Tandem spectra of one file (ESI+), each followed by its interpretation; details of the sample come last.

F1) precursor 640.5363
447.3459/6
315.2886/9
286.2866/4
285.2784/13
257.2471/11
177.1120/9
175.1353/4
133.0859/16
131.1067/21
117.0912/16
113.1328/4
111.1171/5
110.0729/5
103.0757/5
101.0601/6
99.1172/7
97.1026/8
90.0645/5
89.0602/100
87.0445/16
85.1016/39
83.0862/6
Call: C34H74NO9+; most likely C34H70O9 as [M+NH4]+. No structure assigned. Class: Organooxygen compounds. (p = 0.95). Eluted at 368 s.
Peaks:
- 83.0862 = C6H11+
- 85.1016 = C6H13+
- 87.0445 = C4H7O2+
- 99.1172 = C7H15+
- 101.0601 = C5H9O2+
- 103.0757 = C5H11O2+
- 111.1171 = C8H15+
- 113.1328 = C8H17+
- 117.0912 = C6H13O2+
- 131.1067 = C7H15O2+
- 257.2471 = C16H33O2+
- 285.2784 = C18H37O2+
- 315.2886 = C19H39O3+
Chance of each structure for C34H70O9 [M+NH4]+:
- CCCCCCCCCCCCOCC(C)OCC(C)OCC(C)OCC(C)OCC(C)OCC(C)OCCOCCO 0.10
- none of these 0.90

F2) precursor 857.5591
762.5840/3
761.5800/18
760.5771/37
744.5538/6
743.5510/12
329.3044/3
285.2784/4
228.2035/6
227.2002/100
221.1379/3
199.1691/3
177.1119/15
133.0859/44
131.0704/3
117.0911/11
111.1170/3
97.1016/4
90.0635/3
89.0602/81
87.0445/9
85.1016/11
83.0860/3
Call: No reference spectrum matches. Formula: undetermined. Low-mass fragments fit 117.0911 C6H13O2+, 89.0602 C4H9O2+, 87.0445 C4H7O2+, 85.1016 C6H13+. Possible markers: 89.0602 (polyethylene glycol unit). Eluted at 365 s.

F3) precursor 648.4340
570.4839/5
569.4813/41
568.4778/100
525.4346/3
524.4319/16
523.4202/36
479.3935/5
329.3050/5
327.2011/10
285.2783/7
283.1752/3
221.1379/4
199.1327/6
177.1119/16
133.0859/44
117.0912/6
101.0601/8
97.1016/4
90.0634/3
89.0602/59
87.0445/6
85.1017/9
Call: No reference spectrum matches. Formula: undetermined. Neutral losses: SO3 to 568.4778. Low-mass fragments fit 117.0912 C6H13O2+, 101.0601 C5H9O2+, 89.0602 C4H9O2+, 87.0445 C4H7O2+, 85.1017 C6H13+. Possible markers: 89.0602 (polyethylene glycol unit). Eluted at 364 s.

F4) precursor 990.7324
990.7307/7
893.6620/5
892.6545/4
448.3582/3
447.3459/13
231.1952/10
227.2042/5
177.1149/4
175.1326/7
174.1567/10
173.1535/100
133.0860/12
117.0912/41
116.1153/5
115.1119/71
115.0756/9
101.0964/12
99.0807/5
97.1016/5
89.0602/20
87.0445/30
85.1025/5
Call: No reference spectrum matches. Formula: undetermined. Low-mass fragments fit 117.0912 C6H13O2+, 115.1119 C7H15O+, 115.0756 C6H11O2+, 101.0964 C6H13O+, 99.0807 C6H11O+, 97.1016 C7H13+, 89.0602 C4H9O2+, 87.0445 C4H7O2+. Possible markers: 89.0602 (polyethylene glycol unit). Eluted at 367 s.

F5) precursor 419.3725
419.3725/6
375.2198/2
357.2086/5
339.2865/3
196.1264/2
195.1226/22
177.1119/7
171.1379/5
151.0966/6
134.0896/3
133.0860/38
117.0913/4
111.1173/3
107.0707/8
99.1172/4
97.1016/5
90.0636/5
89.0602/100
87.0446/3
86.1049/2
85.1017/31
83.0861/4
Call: Tentatively 2-[2-[2-(2-hexadecoxyethoxy)ethoxy]ethoxy]ethanol, CCCCCCCCCCCCCCCCOCCOCCOCCOCCO or a related isomer (C24H50O5, [M+H]+). (p = 0.66). Eluted at 362 s.
Peaks:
- 83.0861 = C6H11+
- 85.1017 = C6H13+
- 97.1016 = C7H13+
- 107.0707 = C4H11O3+
- 151.0966 = C6H15O4+
- 171.1379 = C10H19O2+
- 195.1226 = C8H19O5+
- 419.3725 = precursor
Chance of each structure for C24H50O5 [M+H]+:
- 2-[2-[2-(2-hexadecoxyethoxy)ethoxy]ethoxy]ethanol, CCCCCCCCCCCCCCCCOCCOCCOCCOCCO 0.66
- none of these 0.34

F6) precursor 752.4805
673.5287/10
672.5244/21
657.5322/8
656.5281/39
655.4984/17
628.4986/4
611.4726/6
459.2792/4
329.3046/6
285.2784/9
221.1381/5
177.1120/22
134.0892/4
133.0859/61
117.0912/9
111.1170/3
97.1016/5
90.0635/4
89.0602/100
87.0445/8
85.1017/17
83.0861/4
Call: Tentatively CCCCCCCCCCCCCCOCCOCCOCCOCCOCCOCCOCCOCCOCCOCCOS(=O)(=O)O or a related isomer (C34H70O14S, [M+NH4]+). (p = 0.55). Eluted at 364 s.
Peaks:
- 85.1017 = C6H13+
- 87.0445 = C4H7O2+
- 89.0602 = C4H9O2+
- 97.1016 = C7H13+
- 117.0912 = C6H13O2+
- 177.1120 = C8H17O4+
- 221.1381 = C10H21O5+
- 285.2784 = C18H37O2+
- 329.3046 = C20H41O3+
- 611.4726 = C32H67O10+ loss of C2H7NO4S
- 655.4984 = C34H71O11+ loss of H3NO3S
Chance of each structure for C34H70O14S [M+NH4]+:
- CCCCCCCCCCCCCCOCCOCCOCCOCCOCCOCCOCCOCCOCCOCCOS(=O)(=O)O 0.55
- none of these 0.45

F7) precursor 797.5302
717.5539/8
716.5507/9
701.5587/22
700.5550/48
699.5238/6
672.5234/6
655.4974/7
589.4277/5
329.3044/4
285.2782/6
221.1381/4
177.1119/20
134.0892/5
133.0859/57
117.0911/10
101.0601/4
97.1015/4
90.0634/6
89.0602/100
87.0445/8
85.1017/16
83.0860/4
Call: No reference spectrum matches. Formula: undetermined. Low-mass fragments fit 117.0911 C6H13O2+, 89.0602 C4H9O2+, 87.0445 C4H7O2+, 85.1017 C6H13+. Possible markers: 89.0602 (polyethylene glycol unit). Eluted at 365 s.

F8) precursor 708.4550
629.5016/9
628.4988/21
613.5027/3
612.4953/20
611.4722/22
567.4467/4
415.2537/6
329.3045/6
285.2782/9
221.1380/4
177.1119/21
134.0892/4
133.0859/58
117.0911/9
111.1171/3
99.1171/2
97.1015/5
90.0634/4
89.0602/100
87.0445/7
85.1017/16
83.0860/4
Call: C32H70NO13S+; most likely C32H66O13S as [M+NH4]+. No structure assigned. (p = 0.87). Eluted at 364 s.
Peaks:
- 83.0860 = C6H11+
- 85.1017 = C6H13+
- 87.0445 = C4H7O2+
- 89.0602 = C4H9O2+
- 97.1015 = C7H13+
- 117.0911 = C6H13O2+
- 177.1119 = C8H17O4+
- 221.1380 = C10H21O5+
- 285.2782 = C18H37O2+
- 329.3045 = C20H41O3+
- 415.2537 = C18H39O10+
- 567.4467 = C30H63O9+ loss of C2H7NO4S
- 611.4722 = C32H67O10+ loss of H3NO3S
Chance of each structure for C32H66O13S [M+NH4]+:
- CCCCCCCCCCCCCCOCCOCCOCCOCCOCCOCCOCCOCCOCCOS(=O)(=O)O 0.50
- none of these 0.50

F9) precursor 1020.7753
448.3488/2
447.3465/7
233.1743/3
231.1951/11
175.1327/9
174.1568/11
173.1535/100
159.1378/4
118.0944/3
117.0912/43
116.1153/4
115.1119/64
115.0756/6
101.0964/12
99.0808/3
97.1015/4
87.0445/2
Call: Best ion formula, uncertain: C52H110NO17+. (p = 0.64). Eluted at 367 s.
Peaks:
- 97.1015 = C7H13+
- 101.0964 = C6H13O+
- 115.0756 = C6H11O2+
- 115.1119 = C7H15O+
- 117.0912 = C6H13O2+
- 173.1535 = C10H21O2+
- 175.1327 = C9H19O3+
- 231.1951 = C13H27O3+
- 447.3465 = C28H47O4+
Chance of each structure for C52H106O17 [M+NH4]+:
- CCCCOCC(C)OCC(C)OCC(C)OCC(C)OCC(C)OCC(C)OCC(C)OCC(C)OCC(C)OCC(C)OCC(C)OCC(C)OCC(C)OCC(C)OCC(C)OCC(C)O 0.48
- none of these 0.52

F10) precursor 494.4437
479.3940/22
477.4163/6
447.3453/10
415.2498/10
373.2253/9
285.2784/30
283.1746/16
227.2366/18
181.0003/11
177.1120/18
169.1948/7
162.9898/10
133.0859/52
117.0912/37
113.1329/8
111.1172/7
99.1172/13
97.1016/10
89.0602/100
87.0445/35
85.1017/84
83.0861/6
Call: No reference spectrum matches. Formula: undetermined. Low-mass fragments fit 169.1948 C12H25+, 117.0912 C6H13O2+, 113.1329 C8H17+, 111.1172 C8H15+, 99.1172 C7H15+, 97.1016 C7H13+, 89.0602 C4H9O2+, 87.0445 C4H7O2+, 85.1017 C6H13+, 83.0861 C6H11+. Possible markers: 89.0602 (polyethylene glycol unit). Eluted at 369 s.

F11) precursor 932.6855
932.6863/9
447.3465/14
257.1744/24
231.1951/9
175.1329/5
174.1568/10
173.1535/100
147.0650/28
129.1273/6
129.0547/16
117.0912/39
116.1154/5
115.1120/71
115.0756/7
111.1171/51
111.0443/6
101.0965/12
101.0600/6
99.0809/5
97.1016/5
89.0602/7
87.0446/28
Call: Best ion formula, uncertain: C47H98NO16+. This ion alone may not settle the call. (p = 0.53). Eluted at 361 s.
Peaks:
- 87.0446 = C4H7O2+
- 89.0602 = C4H9O2+
- 97.1016 = C7H13+
- 99.0809 = C6H11O+
- 101.0600 = C5H9O2+
- 101.0965 = C6H13O+
- 111.0443 = C6H7O2+
- 111.1171 = C8H15+
- 115.0756 = C6H11O2+
- 115.1120 = C7H15O+
- 117.0912 = C6H13O2+
- 129.0547 = C6H9O3+
- 129.1273 = C8H17O+
- 147.0650 = C6H11O4+
- 173.1535 = C10H21O2+
- 175.1329 = C9H19O3+
- 231.1951 = C13H27O3+
- 257.1744 = C14H25O4+
- 447.3465 = C28H47O4+
- 932.6863 = precursor

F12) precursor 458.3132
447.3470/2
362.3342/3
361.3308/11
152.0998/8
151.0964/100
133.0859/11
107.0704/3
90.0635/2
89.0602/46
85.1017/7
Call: [M+NH4]+ of C21H44O7S; probably 2-[2-(2-pentadecoxyethoxy)ethoxy]ethyl hydrogen sulfate, CCCCCCCCCCCCCCCOCCOCCOCCOS(=O)(=O)O or a near isomer. Class: Organic sulfuric acids and derivatives. (p = 0.70). Eluted at 367 s.
Peaks:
- 85.1017 = C6H13+
- 89.0602 = C4H9O2+
- 151.0964 = C6H15O4+
- 361.3308 = C21H45O4+ loss of H3NO3S
Chance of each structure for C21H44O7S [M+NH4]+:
- 2-[2-(2-pentadecoxyethoxy)ethoxy]ethyl hydrogen sulfate, CCCCCCCCCCCCCCCOCCOCCOCCOS(=O)(=O)O 0.70
- none of these 0.30

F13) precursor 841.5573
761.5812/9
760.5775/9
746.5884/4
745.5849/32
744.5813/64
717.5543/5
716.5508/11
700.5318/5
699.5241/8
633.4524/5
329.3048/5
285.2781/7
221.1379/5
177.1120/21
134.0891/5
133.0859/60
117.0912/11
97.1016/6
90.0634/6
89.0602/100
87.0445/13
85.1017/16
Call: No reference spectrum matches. Formula: undetermined. Low-mass fragments fit 117.0912 C6H13O2+, 97.1016 C7H13+, 89.0602 C4H9O2+, 87.0445 C4H7O2+, 85.1017 C6H13+. Possible markers: 89.0602 (polyethylene glycol unit). Eluted at 366 s.

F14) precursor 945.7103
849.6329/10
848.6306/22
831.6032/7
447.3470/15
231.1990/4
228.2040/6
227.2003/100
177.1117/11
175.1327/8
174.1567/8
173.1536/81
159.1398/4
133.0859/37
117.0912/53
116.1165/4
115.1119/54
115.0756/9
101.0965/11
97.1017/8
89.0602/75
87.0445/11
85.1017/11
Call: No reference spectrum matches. Formula: undetermined. Low-mass fragments fit 117.0912 C6H13O2+, 115.1119 C7H15O+, 115.0756 C6H11O2+, 101.0965 C6H13O+, 97.1017 C7H13+, 89.0602 C4H9O2+, 87.0445 C4H7O2+, 85.1017 C6H13+. Possible markers: 89.0602 (polyethylene glycol unit). Eluted at 362 s.

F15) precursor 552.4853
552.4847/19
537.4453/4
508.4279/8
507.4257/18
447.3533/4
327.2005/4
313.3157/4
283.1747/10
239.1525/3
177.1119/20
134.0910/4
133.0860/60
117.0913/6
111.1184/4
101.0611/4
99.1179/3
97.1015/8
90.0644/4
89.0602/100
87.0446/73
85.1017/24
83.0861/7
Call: Tentatively CCCCCCCCCCCCCCCCCCOCCOCCOCCOCCOCCOCCO or a related isomer (C30H62O7, [M+NH4]+). (p = 0.68). Eluted at 362 s.
Peaks:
- 83.0861 = C6H11+
- 85.1017 = C6H13+
- 87.0446 = C4H7O2+
- 97.1015 = C7H13+
- 117.0913 = C6H13O2+
- 283.1747 = C12H27O7+
- 507.4257 = C28H59O7+ loss of C2H7N
- 552.4847 = precursor
Chance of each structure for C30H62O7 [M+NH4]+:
- CCCCCCCCCCCCCCCCCCOCCOCCOCCOCCOCCOCCO 0.68
- none of these 0.32

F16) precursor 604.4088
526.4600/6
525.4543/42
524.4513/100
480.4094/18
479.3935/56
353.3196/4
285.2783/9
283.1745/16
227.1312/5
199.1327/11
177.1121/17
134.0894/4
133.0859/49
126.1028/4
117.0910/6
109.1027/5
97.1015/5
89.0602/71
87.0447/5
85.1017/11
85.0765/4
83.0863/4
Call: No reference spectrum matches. Formula: undetermined. Low-mass fragments fit 89.0602 C4H9O2+, 87.0447 C4H7O2+, 85.1017 C6H13+. Possible markers: 89.0602 (polyethylene glycol unit). Eluted at 364 s.

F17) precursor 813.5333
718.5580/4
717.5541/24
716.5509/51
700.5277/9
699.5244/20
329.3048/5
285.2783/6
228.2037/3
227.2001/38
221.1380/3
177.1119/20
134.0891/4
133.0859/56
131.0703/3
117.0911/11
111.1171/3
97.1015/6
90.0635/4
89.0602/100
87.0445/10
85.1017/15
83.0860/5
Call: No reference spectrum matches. Formula: undetermined. Low-mass fragments fit 117.0911 C6H13O2+, 97.1015 C7H13+, 89.0602 C4H9O2+, 87.0445 C4H7O2+, 85.1017 C6H13+. Possible markers: 89.0602 (polyethylene glycol unit). Eluted at 365 s.

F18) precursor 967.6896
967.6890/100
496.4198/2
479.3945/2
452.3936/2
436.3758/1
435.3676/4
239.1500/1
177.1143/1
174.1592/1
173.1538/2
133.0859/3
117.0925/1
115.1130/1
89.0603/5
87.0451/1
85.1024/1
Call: Best ion formula, uncertain: C49H100NaO16+. This ion alone may not settle the call. (p = 0.69). Eluted at 362 s.
Peaks:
- 87.0451 = C4H7O2+
- 89.0603 = C4H9O2+
- 173.1538 = C10H21O2+
- 239.1500 = C10H23O6+
- 435.3676 = C24H51O6+
- 479.3945 = C26H55O7+
- 967.6890 = precursor

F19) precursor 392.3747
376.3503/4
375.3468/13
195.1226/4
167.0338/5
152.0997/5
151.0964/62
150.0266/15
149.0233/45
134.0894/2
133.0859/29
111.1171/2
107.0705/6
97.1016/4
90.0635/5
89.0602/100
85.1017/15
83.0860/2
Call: Best ion formula, uncertain: C22H50NO4+. (p = 0.70). Eluted at 362 s.
Peaks:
- 85.1017 = C6H13+
- 107.0705 = C4H11O3+
- 151.0964 = C6H15O4+
- 375.3468 = C22H47O4+ loss of NH3
Chance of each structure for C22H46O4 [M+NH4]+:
- 2-[2-(2-hexadecoxyethoxy)ethoxy]ethanol, CCCCCCCCCCCCCCCCOCCOCCOCCO 0.23
- none of these 0.77

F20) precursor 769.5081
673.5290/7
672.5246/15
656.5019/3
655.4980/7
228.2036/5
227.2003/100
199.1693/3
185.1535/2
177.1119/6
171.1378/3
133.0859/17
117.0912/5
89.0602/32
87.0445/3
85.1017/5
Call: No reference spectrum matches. Formula: undetermined. Low-mass fragments fit 117.0912 C6H13O2+, 89.0602 C4H9O2+. Possible markers: 89.0602 (polyethylene glycol unit). Eluted at 367 s.

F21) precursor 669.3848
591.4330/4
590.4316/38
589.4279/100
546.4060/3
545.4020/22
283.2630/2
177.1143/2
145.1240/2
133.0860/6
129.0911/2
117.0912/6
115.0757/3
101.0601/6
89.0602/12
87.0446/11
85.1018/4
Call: Tentatively CCCCCCCCCCCCCCOCCOCCOCCOCCOCCOCCOCCOCCOS(=O)(=O)O or a related isomer (C30H62O12S, [M+Na]+). (p = 0.60). Eluted at 368 s.
Peaks:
- 85.1018 = C6H13+
- 87.0446 = C4H7O2+
- 89.0602 = C4H9O2+
- 101.0601 = C5H9O2+
- 117.0912 = C6H13O2+
- 545.4020 = C28H58NaO8+ loss of C2H4O4S
- 589.4279 = C30H62NaO9+ loss of SO3
Chance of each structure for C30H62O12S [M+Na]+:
- CCCCCCCCCCCCCCOCCOCCOCCOCCOCCOCCOCCOCCOS(=O)(=O)O 0.60
- none of these 0.40

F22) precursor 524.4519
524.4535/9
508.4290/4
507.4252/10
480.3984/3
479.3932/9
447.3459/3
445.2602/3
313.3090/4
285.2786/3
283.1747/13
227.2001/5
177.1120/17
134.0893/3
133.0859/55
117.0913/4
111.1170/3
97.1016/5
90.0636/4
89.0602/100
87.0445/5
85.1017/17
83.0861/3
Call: Tentatively CCCCCCCCCCCCCCCCOCCOCCOCCOCCOCCOCCO or a related isomer (C28H58O7, [M+NH4]+). (p = 0.57). Eluted at 364 s.
Peaks:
- 85.1017 = C6H13+
- 87.0445 = C4H7O2+
- 97.1016 = C7H13+
- 117.0913 = C6H13O2+
- 227.2001 = C14H27O2+
- 283.1747 = C12H27O7+
- 479.3932 = C26H55O7+ loss of C2H7N
- 507.4252 = C28H59O7+ loss of NH3
- 524.4535 = precursor
Chance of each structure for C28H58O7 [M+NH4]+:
- CCCCCCCCCCCCCCCCOCCOCCOCCOCCOCCOCCO 0.57
- none of these 0.43

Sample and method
Source given for the study: environmental samples
Mass spectrometer: Q Exactive
Sample: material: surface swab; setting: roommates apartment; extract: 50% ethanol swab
Project: MS Human Habitat Group 4
Accession: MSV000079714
